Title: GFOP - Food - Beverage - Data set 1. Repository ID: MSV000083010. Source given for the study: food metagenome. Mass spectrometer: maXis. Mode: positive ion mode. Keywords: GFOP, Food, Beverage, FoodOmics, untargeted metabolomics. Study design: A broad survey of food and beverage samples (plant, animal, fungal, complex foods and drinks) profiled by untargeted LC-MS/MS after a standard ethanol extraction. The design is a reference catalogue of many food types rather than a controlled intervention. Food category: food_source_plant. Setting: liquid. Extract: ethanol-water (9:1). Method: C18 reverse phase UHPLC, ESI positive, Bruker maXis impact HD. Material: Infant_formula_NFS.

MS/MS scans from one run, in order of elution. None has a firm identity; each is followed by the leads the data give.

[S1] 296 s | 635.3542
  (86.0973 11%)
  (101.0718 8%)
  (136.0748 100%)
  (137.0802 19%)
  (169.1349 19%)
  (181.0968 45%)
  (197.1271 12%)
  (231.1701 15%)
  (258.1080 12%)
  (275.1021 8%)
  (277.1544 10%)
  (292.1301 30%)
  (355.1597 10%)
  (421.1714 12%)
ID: Low-mass fragments fit 169.1349 C9H17N2O+, 101.0718 C4H9N2O+, 86.0973 C5H12N+. Formula: undetermined. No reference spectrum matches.

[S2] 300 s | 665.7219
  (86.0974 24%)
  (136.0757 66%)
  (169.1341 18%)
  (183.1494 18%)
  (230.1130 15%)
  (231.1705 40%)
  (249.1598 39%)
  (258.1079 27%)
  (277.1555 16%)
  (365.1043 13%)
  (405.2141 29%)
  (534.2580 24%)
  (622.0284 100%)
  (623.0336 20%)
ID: Low-mass fragments fit 86.0974 C5H12N+. Formula: undetermined. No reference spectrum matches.

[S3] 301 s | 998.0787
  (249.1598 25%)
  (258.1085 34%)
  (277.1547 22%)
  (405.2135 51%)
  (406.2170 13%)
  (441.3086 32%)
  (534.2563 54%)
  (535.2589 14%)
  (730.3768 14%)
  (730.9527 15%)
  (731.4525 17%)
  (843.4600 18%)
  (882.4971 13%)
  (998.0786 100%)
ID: Formula: undetermined. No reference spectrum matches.

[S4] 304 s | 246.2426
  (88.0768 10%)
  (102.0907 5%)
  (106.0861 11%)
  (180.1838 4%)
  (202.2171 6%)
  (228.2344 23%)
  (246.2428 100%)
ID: The ion is C14H32NO2+. This scan alone may not settle the call.

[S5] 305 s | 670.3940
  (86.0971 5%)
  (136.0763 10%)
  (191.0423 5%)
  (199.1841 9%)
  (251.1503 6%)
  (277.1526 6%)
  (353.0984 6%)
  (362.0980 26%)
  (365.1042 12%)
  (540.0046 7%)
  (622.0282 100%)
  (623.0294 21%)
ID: Low-mass fragments fit 136.0763 C8H10NO+, 86.0971 C5H12N+. Formula: undetermined. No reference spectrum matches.

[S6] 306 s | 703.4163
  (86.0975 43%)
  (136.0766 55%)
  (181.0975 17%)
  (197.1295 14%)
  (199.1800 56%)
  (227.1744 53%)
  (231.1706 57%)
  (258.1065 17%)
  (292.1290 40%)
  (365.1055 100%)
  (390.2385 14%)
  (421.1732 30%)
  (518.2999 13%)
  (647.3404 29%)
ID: Low-mass fragments fit 136.0766 C8H10NO+, 86.0975 C5H12N+. Formula: undetermined. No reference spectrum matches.

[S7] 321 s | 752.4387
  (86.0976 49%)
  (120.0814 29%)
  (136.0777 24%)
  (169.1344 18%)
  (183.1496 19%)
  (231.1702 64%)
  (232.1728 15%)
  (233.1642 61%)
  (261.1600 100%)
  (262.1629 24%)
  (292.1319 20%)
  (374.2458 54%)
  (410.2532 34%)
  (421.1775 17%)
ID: Low-mass fragments fit 169.1344 C9H17N2O+, 120.0814 C8H10N+. Formula: undetermined. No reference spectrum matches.

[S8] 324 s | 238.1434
  (109.0665 5%)
  (135.1058 4%)
  (136.1132 23%) <C9H14N+ loss of C4H6O3>
  (137.0947 4%)
  (148.0750 17%)
  (150.1269 5%)
  (162.0930 3%)
  (178.1232 100%) <C11H16NO+ loss of C2H4O2>
  (179.1258 7%)
  (238.1438 8%) <C13H20NO3+ (precursor)>
ID: Ion C13H20NO3+, likely [M+H]+ of C13H19NO3; structure open. This scan alone may not settle the call. (p = 0.83)

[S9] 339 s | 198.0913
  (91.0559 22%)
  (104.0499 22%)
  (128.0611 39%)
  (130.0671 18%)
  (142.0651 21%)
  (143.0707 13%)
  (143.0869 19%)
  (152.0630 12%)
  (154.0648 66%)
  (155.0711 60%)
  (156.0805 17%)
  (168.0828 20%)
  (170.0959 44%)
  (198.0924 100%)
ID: Best ion formula, uncertain: C13H12NO+. The call may need more than this one scan.

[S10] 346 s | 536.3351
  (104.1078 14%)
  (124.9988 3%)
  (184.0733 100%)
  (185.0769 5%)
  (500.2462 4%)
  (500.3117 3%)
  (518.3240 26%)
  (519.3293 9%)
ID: Low-mass fragments fit 104.1078 C5H14NO+. Tentative formulas, best first: C28H46N3O7+ (64% of fragment height). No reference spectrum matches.

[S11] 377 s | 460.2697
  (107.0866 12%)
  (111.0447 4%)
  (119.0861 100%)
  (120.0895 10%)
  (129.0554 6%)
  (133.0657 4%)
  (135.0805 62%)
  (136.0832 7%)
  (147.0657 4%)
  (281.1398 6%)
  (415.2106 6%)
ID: Low-mass fragments fit 129.0554 C6H9O3+, 119.0861 C9H11+, 107.0866 C8H11+. Formula: undetermined. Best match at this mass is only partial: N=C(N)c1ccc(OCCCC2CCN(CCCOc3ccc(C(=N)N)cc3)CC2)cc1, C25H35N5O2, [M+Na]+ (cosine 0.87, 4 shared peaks).

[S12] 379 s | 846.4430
  (119.0859 55%) <C9H11+>
  (120.0885 6%)
  (129.0550 4%)
  (135.0804 22%) <C9H11O+>
  (136.0810 3%)
  (147.0656 5%) <C6H11O4+>
  (281.1382 20%) <C15H21O5+>
  (415.2119 62%) <C24H31O6+>
  (416.2160 17%)
  (437.1939 100%) <C33H25O+>
  (438.1976 11%)
ID: Best ion formula, uncertain: C48H64NO12+. Another ion of the same compound would help confirm this. (p = 0.71)

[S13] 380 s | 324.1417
  (81.0711 39%) <C6H9+>
  (95.0875 11%)
  (108.0922 7%)
  (115.0404 29%) <C6H6NNa+•>
  (121.1005 5%)
  (123.1177 100%) <C9H15+>
  (124.1217 9%)
  (155.0317 89%) <C5H8NaO4+ loss of C9H15NO2>
  (156.0340 9%)
  (163.0607 6%) <C6H11O5+ loss of C8H12NNaO>
  (277.1401 66%)
  (279.1251 10%)
  (324.1412 7%) <C14H23NNaO6+ (precursor)>
ID: Ion C14H23NNaO6+, likely [M+Na]+ of C14H23NO6; structure open. This scan alone may not settle the call. (p = 0.86)

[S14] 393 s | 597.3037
  (98.9847 4%)
  (155.0106 13%) <C3H8O5P+>
  (173.0214 4%) <C3H10O6P+>
  (261.0376 4%)
  (263.2376 6%) <C18H31O+>
  (335.0752 4%) <C9H20O11P+>
  (337.2737 100%) <C21H37O3+>
  (338.2779 22%)
  (339.2819 3%)
ID: A weak lead: LPI 18:2, C27H49O12P, [M+H]+. (p = 0.67)

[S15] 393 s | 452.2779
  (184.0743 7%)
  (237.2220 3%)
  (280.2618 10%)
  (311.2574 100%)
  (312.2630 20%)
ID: The ion is C21H43NO7P+. This scan alone may not settle the call.

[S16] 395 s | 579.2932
  (95.0866 10%) <C7H11+>
  (98.9851 11%) <H4O4P+>
  (109.1023 9%) <C8H13+>
  (121.1019 6%) <C9H13+>
  (123.1180 6%) <C9H15+>
  (137.1331 5%) <C10H17+>
  (149.1337 6%) <C11H17+>
  (155.0107 100%) <C3H8O5P+>
  (245.2267 11%) <C18H29+>
  (263.2357 26%)
  (264.2395 5%)
  (317.0625 8%)
  (337.2743 40%) <C21H37O3+>
  (338.2749 8%)
ID: Best ion formula, uncertain: C27H48O11P+. Class: Glycerophospholipids. (p = 0.81)

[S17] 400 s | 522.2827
  (88.0409 6%)
  (95.0869 5%) <C7H11+>
  (98.9848 6%) <H4O4P+>
  (109.1022 4%)
  (123.1188 4%)
  (155.0115 13%) <C3H8O5P+>
  (173.0208 14%) <C3H10O6P+>
  (184.0733 41%) <C5H15NO4P+>
  (263.2361 7%)
  (337.2734 100%) <C21H37O3+ loss of C3H8NO6P>
  (338.2776 26%)
  (339.2806 5%)
  (350.2684 11%)
  (351.2695 3%)
ID: Likely the lipid LPS 18:2 (C24H44NO9P, [M+H]+). (p = 0.71)

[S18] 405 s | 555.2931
  (95.0863 4%) <C7H11+>
  (98.9853 13%) <H4O4P+>
  (109.1005 4%)
  (155.0105 100%) <C3H8O5P+>
  (156.0127 3%)
  (239.2369 10%) <C16H31O+>
  (313.2734 31%) <C19H37O3+>
  (314.2775 8%)
  (317.0644 5%) <C9H18O10P+>
  (393.2389 3%)
ID: Likely the lipid LPI 16:0 (C25H49O12P, [M+H-H2O]+). (p = 0.73)

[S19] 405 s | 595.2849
  (176.9928 12%) <C3H7NaO5P+>
  (203.0524 10%) <C6H12NaO6+>
  (265.0084 27%) <C6H11NaO8P+>
  (283.0191 68%) <C6H13NaO9P+>
  (313.2729 77%)
  (314.2742 14%)
  (315.2787 5%)
  (337.2748 22%) <C21H37O3+>
  (357.0543 11%)
  (415.2226 50%) <C19H37NaO6P+ loss of C6H12O6>
  (416.2252 8%)
  (433.2330 29%) <C19H39NaO7P+ loss of C6H10O5>
  (434.2352 7%)
  (595.2858 100%) <C25H49NaO12P+ (precursor)>
ID: The ion is C25H49NaO12P+. Class: Glycerophospholipids. (p = 0.99)

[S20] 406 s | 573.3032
  (98.9848 4%)
  (155.0103 13%) <C3H8O5P+>
  (173.0210 3%)
  (239.2361 3%)
  (261.0356 4%)
  (313.2736 100%) <C19H37O3+>
  (314.2762 22%)
ID: Likely the lipid LPI 16:0 (C25H49O12P, [M+H]+). (p = 0.90)

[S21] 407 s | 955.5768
  (216.0632 5%) <C5H15NO6P+>
  (263.2358 3%)
  (306.2788 5%) <C20H36NO+>
  (337.2734 95%) <C21H37O3+>
  (338.2771 18%)
  (417.2401 4%)
  (460.2816 20%)
  (461.2855 6%)
  (478.2927 100%)
  (479.2960 26%)
  (480.2981 4%)
ID: Best ion formula, uncertain: C46H89N2O14P2+. Class: Glycerophospholipids. (p = 0.82)

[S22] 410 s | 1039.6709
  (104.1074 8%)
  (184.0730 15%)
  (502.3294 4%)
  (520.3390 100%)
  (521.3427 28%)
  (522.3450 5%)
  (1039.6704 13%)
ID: Best ion formula, uncertain: C52H101N2O14P2+. This scan alone may not settle the call. Much of the strong signal is not assigned to this ion.

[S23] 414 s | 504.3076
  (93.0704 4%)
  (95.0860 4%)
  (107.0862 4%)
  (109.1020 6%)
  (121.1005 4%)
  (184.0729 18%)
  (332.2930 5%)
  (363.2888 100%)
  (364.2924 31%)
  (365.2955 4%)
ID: The ion is C25H47NO7P+. This scan alone may not settle the call.

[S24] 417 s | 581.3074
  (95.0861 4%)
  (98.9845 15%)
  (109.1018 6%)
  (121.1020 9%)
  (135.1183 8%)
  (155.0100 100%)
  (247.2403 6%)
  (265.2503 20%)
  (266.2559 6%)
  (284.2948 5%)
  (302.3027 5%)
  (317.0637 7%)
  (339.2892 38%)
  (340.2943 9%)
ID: Best ion formula, uncertain: C27H50O11P+. Another ion of the same compound would help confirm this.

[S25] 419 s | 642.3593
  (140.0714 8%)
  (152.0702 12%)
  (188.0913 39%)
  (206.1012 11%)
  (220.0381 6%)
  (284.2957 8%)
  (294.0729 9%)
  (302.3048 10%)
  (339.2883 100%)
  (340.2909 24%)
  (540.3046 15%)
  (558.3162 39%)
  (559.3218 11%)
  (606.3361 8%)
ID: Low-mass fragments fit 140.0714 C7H10NO2+. Formula: undetermined. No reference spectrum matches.

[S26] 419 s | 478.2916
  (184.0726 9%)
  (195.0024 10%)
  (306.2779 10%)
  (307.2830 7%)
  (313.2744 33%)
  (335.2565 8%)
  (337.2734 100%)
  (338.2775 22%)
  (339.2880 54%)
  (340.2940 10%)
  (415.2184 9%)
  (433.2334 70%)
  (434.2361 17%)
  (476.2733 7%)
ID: Best ion formula, uncertain: C23H45NO7P+. The call may need more than this one scan.

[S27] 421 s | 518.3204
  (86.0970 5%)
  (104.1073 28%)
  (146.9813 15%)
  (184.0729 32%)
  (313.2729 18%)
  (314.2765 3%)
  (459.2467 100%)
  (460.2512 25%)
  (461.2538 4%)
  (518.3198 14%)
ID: The ion is C24H50NNaO7P+. This scan alone may not settle the call.

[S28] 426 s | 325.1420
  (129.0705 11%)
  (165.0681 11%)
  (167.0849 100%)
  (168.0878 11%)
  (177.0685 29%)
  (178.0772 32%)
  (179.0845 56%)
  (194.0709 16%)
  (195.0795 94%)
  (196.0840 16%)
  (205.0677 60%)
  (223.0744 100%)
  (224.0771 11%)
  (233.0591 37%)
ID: Best ion formula, uncertain: C20H21O4+. This scan alone may not settle the call.

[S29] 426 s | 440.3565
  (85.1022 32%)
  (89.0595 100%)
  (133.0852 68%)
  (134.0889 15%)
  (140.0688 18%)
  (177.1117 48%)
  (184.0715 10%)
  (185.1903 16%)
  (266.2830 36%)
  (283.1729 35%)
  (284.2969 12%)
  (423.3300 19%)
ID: Losses from the precursor: NH3 to 423.3300. Low-mass fragments fit 89.0595 C4H9O2+, 85.1022 C6H13+. Formula: undetermined. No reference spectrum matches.
